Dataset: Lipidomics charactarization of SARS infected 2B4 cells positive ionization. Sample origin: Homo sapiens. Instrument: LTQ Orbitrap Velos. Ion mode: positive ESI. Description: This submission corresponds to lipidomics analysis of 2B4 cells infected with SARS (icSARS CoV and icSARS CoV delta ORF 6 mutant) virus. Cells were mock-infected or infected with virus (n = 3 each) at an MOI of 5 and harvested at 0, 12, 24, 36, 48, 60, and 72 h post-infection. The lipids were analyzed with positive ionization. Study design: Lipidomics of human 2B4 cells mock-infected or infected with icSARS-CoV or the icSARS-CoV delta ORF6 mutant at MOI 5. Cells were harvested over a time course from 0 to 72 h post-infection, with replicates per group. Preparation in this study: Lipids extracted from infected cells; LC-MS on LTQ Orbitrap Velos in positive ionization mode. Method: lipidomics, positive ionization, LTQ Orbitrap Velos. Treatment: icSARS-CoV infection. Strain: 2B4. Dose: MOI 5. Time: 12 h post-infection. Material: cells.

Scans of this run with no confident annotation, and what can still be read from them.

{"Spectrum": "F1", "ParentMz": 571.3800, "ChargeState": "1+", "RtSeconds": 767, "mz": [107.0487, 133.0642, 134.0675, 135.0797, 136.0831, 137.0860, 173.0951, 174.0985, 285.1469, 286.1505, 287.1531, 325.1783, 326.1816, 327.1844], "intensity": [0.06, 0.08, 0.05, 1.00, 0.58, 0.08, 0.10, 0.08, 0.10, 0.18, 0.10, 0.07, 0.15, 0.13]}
Low-mass fragments fit 135.0797 C9H11O+, 107.0487 C7H7O+.

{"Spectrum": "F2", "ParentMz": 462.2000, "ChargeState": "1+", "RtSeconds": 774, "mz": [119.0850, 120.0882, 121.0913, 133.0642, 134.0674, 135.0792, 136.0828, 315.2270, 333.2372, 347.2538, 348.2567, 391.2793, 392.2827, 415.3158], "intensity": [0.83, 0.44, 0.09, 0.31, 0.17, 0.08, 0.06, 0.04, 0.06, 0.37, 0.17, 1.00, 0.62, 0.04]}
Tentative composition C26H28N3O5+. This scan alone may not settle the call.

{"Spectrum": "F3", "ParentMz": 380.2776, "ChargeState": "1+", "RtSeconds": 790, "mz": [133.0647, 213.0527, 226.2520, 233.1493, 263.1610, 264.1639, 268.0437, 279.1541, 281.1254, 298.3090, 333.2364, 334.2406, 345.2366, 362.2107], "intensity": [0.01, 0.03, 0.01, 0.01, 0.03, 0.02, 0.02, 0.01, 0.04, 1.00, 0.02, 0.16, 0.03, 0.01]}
Tentative composition C22H38NO4+. This scan alone may not settle the call. Some main peaks are unassigned, so the spectrum may be mixed.

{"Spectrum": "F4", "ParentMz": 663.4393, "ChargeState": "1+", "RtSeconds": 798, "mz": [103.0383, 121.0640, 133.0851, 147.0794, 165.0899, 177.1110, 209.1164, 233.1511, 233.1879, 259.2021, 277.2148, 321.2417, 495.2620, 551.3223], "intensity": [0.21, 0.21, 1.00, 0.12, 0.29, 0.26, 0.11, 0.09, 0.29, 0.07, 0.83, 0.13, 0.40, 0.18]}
Low-mass fragments fit 133.0851 C6H13O3+, 121.0640 C8H9O+, 103.0383 C4H7O3+.

{"Spectrum": "F5", "ParentMz": 304.2828, "ChargeState": "1+", "RtSeconds": 835, "mz": [95.9269, 122.0804, 130.9596, 256.2621, 304.2829], "intensity": [0.01, 0.14, 0.01, 0.10, 1.00], "assignment": ["", "C4H12NO3+ loss of C13H26", "", "C16H34NO+ loss of CH4O2", "C17H38NO3+ precursor"]}
Tentative composition C17H38NO3+. (p = 0.89)

{"Spectrum": "F6", "ParentMz": 397.1983, "ChargeState": "1+", "RtSeconds": 836, "mz": [95.0488, 101.0228, 107.0853, 119.0849, 129.0539, 133.0642, 135.0797, 161.0962, 171.1145, 199.1093, 207.1007, 248.1400, 249.1441, 361.2365], "intensity": [0.08, 0.20, 0.11, 1.00, 0.07, 0.40, 0.64, 0.06, 0.05, 0.06, 0.41, 0.06, 0.08, 0.08], "assignment": ["C6H7O+", "C4H5O3+", "C8H11+", "C9H11+", "C6H9O3+", "C9H9O+", "C9H11O+", "C11H13O+", "", "", "C12H15O3+ loss of C12H14O2", "", "", ""]}
Ion C24H29O5+, likely [M+H]+ of C24H28O5; structure open. (p = 0.74)

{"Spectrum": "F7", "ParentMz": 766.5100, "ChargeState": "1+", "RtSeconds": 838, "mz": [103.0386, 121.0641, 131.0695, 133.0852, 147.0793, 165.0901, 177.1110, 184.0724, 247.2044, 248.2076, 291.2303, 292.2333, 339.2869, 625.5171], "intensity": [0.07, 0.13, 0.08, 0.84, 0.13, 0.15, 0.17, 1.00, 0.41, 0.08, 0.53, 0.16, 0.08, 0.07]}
Low-mass fragments fit 133.0852 C6H13O3+, 131.0695 C6H11O3+, 121.0641 C8H9O+, 103.0386 C4H7O3+.

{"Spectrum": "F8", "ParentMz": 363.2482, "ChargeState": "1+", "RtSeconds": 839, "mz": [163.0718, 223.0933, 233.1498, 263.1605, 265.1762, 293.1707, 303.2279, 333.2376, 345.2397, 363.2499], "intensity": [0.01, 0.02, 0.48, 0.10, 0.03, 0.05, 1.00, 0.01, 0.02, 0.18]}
Ranked ion formulas (unconfirmed): C20H36NaO4+ 0.28; C20H34F3O2+ 0.18. Mass differences fit C2H4O2 to 303.2279.
